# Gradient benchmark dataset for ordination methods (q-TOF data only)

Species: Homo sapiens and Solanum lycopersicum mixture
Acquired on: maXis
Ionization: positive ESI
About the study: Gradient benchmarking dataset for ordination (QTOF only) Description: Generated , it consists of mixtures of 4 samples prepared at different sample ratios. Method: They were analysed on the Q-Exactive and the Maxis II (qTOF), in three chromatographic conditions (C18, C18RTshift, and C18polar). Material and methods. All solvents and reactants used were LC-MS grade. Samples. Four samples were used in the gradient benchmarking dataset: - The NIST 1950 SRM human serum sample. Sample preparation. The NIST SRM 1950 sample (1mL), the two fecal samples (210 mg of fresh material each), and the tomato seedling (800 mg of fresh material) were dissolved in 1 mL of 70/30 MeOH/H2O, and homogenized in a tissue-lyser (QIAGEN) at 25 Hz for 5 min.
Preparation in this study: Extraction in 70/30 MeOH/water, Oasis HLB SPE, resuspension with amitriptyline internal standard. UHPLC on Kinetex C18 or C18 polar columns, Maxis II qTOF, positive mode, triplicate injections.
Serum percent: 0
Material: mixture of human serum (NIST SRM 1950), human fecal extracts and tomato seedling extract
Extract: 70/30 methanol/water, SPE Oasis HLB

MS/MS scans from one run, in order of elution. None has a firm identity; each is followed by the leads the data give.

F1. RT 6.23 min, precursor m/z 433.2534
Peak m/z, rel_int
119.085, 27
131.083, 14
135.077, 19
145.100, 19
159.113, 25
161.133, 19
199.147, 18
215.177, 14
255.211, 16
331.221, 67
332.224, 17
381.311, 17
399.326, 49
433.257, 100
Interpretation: Peaks explained: 145.100 C11H13+, 135.077 C7H12NaO+, 119.085 C9H11+. Best ion formula, uncertain: C23H38NaO6+.

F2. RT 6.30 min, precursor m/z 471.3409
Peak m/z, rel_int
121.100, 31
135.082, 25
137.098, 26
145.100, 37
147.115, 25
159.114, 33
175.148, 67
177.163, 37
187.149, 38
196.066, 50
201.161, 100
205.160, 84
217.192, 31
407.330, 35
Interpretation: Assigned ions: 187.149 C14H19+, 175.148 C13H19+, 145.100 C11H13+. Best ion formula, uncertain: C28H48NaO4+.

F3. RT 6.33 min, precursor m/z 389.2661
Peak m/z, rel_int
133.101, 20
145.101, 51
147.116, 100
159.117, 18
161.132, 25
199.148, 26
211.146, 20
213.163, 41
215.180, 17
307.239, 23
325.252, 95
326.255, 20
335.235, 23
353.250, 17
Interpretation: Precursor loses CH2O2 + H2O to 325.252. Fragments: 325.252 C23H33O+, 213.163 C16H21+, 147.116 C11H15+, 145.101 C11H13+. [M+H]+ of C24H36O4; a weak lead is 3,12-Diketocholanic acid, CC(CCC(=O)O)C1CCC2C3CCC4CC(=O)CCC4(C)C3CC(=O)C12C or something close to it. Estimated probability 0.52.
Structure candidates for C24H36O4 [M+H]+, most likely first: 3,12-Diketocholanic acid, CC(CCC(=O)O)C1CCC2C3CCC4CC(=O)CCC4(C)C3CC(=O)C12C, p=40%; 7,12-Dioxo-5beta-cholan-24-oic acid, CC(CCC(=O)O)C1CCC2C3C(=O)CC4CCCCC4(C)C3CC(=O)C12C, p=3%; not listed, p=57%

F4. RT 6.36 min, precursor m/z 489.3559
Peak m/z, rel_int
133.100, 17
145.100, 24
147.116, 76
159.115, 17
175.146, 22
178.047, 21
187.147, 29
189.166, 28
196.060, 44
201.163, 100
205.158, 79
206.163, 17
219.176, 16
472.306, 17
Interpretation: Best ion formula, uncertain: C30H49O5+. This ion alone may not settle the call. Estimated probability 0.52.

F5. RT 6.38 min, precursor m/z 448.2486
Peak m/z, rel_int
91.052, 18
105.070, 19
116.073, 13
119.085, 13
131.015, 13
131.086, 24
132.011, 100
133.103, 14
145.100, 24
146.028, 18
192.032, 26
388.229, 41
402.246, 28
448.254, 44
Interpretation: Precursor loses CH2O2 to 402.246, C2H4O2 to 388.229. By mass alone: 131.086 C10H11+, 119.085 C9H11+, 105.070 C8H9+. Candidate ion formulas, none certain: C25H38NO4S+ 0.39.

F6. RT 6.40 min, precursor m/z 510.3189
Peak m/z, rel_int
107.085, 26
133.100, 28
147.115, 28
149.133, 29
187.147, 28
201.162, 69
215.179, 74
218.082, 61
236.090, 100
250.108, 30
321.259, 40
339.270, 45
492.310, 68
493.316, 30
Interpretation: Precursor loses H2O to 492.310. Assigned ions: 236.090 C12H14NO4+, 215.179 C16H23+. Best ion formula, uncertain: C31H44NO5+. Estimated probability 0.70.
Structure candidates for C31H45NO6 [M+H-H2O]+, most likely first: CC(CCC(=O)Nc1ccc(O)c(C(=O)O)c1)C1CCC2C3CCC4CC(O)CCC4(C)C3CC(O)C12C (in silico), p=20%; not listed, p=80%

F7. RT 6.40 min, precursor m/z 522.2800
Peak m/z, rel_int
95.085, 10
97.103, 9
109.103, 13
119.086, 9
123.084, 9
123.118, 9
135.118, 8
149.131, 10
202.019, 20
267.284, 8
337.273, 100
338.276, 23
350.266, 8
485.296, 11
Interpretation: Peaks explained: 337.273 C21H37O3+, 95.085 C7H11+. Best ion formula, uncertain: C24H45NO9P+. Class: Glycerophospholipids. Estimated probability 0.59.

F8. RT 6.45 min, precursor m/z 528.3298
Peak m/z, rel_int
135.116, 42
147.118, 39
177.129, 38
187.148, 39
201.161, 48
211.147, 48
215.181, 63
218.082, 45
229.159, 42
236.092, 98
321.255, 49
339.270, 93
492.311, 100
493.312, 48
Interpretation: Precursor loses 2 H2O to 492.311. Fragments: 492.311 C31H42NO4+, 229.159 C16H21O+, 218.082 C12H12NO3+, 211.147 C16H19+, 187.148 C14H19+, 135.116 C10H15+. C31H46NO6+; most likely C31H45NO6 as [M+H]+. No structure assigned.

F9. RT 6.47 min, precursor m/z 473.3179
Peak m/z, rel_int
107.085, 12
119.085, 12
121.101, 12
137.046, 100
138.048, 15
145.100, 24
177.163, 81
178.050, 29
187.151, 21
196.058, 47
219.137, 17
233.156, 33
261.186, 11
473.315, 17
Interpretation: By mass alone: 121.101 C9H13+, 119.085 C9H11+.

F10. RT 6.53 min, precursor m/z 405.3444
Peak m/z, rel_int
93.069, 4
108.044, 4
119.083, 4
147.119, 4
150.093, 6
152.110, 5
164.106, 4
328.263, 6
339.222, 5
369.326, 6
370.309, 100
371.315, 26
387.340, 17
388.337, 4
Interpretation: Precursor loses H2O + NH3 to 370.309. Fragments: 370.309 C25H40NO+, 328.263 C22H34NO+. Best ion formula, uncertain: C25H45N2O2+. Estimated probability 0.79.

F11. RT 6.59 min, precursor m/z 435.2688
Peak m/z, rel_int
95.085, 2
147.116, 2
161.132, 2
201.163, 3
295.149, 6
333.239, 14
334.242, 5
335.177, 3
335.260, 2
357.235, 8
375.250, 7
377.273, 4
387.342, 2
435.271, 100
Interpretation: Precursor loses C2H4O2 to 375.250. Best ion formula, uncertain: C23H40NaO6+. A better scan would help confirm this.

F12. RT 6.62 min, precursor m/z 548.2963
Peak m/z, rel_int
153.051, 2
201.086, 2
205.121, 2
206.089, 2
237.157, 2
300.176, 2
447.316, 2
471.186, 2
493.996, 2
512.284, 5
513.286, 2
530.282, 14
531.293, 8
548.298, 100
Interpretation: Best ion formula, uncertain: C33H42NO6+.

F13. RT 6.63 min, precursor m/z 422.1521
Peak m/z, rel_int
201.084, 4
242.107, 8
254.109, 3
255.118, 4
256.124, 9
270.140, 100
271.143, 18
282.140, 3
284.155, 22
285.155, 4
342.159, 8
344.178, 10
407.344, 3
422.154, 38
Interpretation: Peaks explained: 342.159 C19H21FN3O2+, 284.155 C17H19FN3+, 256.124 C15H15FN3+. Ion formula C20H25FN3O4S+; adduct and structure open.

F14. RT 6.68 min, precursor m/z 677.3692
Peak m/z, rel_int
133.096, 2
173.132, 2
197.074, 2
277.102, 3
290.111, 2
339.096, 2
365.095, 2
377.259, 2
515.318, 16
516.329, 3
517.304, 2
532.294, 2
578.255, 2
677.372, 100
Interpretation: Precursor loses C6H10O5 to 515.318. Best ion formula, uncertain: C31H58NaO14+.

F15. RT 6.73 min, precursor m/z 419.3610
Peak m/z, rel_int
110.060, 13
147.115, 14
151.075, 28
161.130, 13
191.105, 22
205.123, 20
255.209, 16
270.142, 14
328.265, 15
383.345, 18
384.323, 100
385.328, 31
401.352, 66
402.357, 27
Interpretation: Precursor loses H2O to 401.352. Peaks explained: 401.352 C26H45N2O+, 151.075 C9H11O2+, 110.060 C6H8NO+. Best ion formula, uncertain: C26H47N2O2+.

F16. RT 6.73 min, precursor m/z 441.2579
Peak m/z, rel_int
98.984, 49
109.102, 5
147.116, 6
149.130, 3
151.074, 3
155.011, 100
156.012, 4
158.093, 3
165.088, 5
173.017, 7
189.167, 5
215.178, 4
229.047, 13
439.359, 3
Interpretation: Peaks explained: 229.047 C6H14O7P+, 155.011 C3H8O5P+, 147.116 C11H15+, 109.102 C8H13+, 98.984 H4O4P+. A weak lead: LPG O-14:1, C20H41O8P, [M+H]+. Estimated probability 0.64.

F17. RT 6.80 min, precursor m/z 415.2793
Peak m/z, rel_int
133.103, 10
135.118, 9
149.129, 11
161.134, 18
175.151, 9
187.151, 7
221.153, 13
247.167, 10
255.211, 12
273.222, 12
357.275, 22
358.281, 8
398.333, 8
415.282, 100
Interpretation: Main product ions: 357.275 C22H38NaO2+, 255.211 C19H27+, 221.153 C14H21O2+. [M+Na]+ of C24H40O4; probably ChenoDeoxyCholic acid, CC(CCC(=O)O)C1CCC2C3C(O)CC4CC(O)CCC4(C)C3CCC12C or a near isomer.

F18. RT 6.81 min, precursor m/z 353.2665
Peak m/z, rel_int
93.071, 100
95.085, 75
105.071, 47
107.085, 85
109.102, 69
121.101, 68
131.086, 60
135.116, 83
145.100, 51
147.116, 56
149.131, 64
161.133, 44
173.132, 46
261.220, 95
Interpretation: Assigned ions: 261.220 C18H29O+, 135.116 C10H15+, 109.102 C8H13+, 107.085 C8H11+, 95.085 C7H11+, 93.071 C7H9+. Likely the lipid MG 18:3 (C21H36O4, [M+H]+). Estimated probability 0.90.

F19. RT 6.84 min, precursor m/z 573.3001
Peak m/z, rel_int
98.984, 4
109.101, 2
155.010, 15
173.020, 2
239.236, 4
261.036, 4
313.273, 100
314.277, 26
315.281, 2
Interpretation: Assigned ions: 313.273 C19H37O3+, 155.010 C3H8O5P+. Likely the lipid LPI 16:0 (C25H49O12P, [M+H]+). Estimated probability 0.90.

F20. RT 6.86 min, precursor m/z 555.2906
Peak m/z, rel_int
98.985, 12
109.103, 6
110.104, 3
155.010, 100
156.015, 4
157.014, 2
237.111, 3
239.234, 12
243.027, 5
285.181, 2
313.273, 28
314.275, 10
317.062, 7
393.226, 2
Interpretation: Fragments: 317.062 C9H18O10P+, 313.273 C19H37O3+, 155.010 C3H8O5P+, 98.985 H4O4P+. Likely the lipid LPI 16:0 (C25H49O12P, [M+H-H2O]+). Estimated probability 0.72.

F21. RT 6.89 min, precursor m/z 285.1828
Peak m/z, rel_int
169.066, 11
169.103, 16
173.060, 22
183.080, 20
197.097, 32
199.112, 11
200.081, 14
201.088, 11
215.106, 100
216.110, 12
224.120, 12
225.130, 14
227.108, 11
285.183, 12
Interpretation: Best ion formula, uncertain: C19H25O2+. May be an in-source fragment. Estimated probability 0.73.

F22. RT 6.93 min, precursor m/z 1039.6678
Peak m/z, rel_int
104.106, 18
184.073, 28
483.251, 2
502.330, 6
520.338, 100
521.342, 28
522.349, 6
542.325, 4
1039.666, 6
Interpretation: Main product ions: 184.073 C5H15NO4P+, 104.106 C5H14NO+. Best ion formula, uncertain: C52H101N2O14P2+. Some main peaks are unassigned, so the spectrum may be mixed.

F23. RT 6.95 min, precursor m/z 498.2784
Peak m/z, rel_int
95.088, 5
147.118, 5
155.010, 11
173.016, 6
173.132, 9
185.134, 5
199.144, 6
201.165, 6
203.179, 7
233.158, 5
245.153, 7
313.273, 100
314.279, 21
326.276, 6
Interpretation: Ion formula C22H45NO9P+; adduct and structure open. Class: Glycerophospholipids. A better scan would help confirm this. Estimated probability 0.95.

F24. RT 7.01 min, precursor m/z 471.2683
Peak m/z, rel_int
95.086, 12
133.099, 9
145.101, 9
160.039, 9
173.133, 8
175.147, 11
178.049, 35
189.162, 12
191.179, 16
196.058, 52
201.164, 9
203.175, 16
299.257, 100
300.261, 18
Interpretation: Fragment formulas: 299.257 C18H35O3+, 191.179 C14H23+, 175.147 C13H19+, 95.086 C7H11+. Likely the lipid LPG 15:0 (C21H43O9P, [M+H]+). Estimated probability 0.84.

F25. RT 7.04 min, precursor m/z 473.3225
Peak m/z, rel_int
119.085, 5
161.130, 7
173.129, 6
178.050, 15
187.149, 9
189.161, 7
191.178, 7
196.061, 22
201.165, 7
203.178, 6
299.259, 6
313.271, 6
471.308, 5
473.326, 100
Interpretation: By mass alone: 119.085 C9H11+.

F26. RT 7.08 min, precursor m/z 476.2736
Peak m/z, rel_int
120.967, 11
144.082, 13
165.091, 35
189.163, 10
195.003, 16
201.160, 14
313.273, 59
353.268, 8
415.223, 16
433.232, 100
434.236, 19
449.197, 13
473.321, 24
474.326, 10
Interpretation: Assigned ions: 433.232 C19H39NaO7P+, 313.273 C19H37O3+, 195.003 C3H9NaO6P+, 165.091 C10H13O2+. A weak lead: LPE 16:0, C21H44NO7P, [M+Na]+. Estimated probability 0.54.

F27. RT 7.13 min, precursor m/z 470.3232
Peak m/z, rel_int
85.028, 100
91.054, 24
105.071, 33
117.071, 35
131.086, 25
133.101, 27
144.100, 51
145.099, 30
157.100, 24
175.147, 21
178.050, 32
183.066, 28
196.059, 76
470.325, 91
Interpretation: By mass alone: 133.101 C10H13+, 91.054 C7H7+, 85.028 C4H5O2+.

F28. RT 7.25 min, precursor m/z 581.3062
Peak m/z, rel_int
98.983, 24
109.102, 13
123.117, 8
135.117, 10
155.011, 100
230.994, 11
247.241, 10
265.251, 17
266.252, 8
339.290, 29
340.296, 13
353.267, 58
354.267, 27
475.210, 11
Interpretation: Assigned ions: 353.267 C21H37O4+, 339.290 C21H39O3+, 155.011 C3H8O5P+. Best ion formula, uncertain: C27H50O11P+. Class: Glycerophospholipids. Estimated probability 0.77.

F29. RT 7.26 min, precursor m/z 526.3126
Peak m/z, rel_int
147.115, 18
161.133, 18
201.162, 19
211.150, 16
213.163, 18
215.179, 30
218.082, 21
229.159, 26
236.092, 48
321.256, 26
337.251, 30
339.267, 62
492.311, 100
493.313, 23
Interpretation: Unassigned.
